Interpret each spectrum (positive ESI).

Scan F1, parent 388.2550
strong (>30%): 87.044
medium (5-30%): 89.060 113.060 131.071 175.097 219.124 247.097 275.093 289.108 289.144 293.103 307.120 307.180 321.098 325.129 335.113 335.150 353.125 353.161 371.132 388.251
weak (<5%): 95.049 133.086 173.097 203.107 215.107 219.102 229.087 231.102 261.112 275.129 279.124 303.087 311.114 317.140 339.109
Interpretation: [M+NH4]+ of C16H34O9; best candidate, uncertain: Octaethylene glycol, OCCOCCOCCOCCOCCOCCOCCOCCO. RT = 258 s.
Fragment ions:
87.044: C4H7O2+
89.060: C4H9O2+
95.049: C6H7O+
113.060: C6H9O2+
131.071: C6H11O3+
133.086: C6H13O3+
175.097: C8H15O4+
388.251: precursor
Candidates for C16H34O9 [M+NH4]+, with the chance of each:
Octaethylene glycol, OCCOCCOCCOCCOCCOCCOCCOCCO 0.56
not listed 0.44

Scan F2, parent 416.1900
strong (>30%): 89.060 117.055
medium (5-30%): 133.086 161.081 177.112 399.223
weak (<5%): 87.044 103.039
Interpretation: Best ion formula, uncertain: C19H30NO9+. RT = 259 s.
Fragment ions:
89.060: C4H9O2+
117.055: C5H9O3+
133.086: C6H13O3+
161.081: C7H13O4+
177.112: C8H17O4+
Candidates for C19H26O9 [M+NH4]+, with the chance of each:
COC(=O)COCCOCCOCCOCCOC(=O)C(=O)c1ccccc1 0.31
not listed 0.69

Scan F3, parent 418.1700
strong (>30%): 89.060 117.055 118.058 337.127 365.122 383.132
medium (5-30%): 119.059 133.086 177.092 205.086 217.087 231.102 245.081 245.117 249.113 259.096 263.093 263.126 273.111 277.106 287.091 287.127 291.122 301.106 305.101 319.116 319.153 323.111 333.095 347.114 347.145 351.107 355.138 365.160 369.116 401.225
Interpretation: Best ion formula, uncertain: C18H28NO10+. The call may need more than this one scan. RT = 260 s

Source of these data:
Source given for the study: environmental samples
Mass spectrometer: Q Exactive
Preparation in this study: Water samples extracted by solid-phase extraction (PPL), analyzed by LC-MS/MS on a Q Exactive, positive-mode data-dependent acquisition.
Setting: coral reef, Moorea
Material: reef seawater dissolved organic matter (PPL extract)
Extract: solid-phase extraction (PPL)
Study: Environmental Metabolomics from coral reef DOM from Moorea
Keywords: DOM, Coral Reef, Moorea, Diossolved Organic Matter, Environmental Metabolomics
